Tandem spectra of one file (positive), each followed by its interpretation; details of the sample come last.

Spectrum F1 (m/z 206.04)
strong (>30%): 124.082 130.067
Reads as siloxane background ion. A better scan would help confirm this. (p = 0.93). It comes off at 13.0 min.

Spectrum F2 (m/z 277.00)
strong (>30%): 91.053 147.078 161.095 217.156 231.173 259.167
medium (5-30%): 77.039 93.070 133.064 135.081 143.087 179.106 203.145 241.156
Low-mass fragments fit 93.070 C7H9+, 77.039 C6H5+. It comes off at 13.1 min.

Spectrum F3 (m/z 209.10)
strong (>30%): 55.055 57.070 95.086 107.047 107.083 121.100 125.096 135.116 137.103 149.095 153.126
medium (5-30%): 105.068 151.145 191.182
Reads as inorganic or metal-containing ion. A better scan would help confirm this. (p = 0.78). It comes off at 13.1 min.

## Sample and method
Sample origin: Mus musculus
MS platform: ABI Sciex 5600 TripleTOF
Run details: material: serum; genotype: wild type; treatment: none (chow diet); chromatography: Reversed phase; ACQUITY UPLC BEH C18 (100 x 2.1mm,1.7um)
Study: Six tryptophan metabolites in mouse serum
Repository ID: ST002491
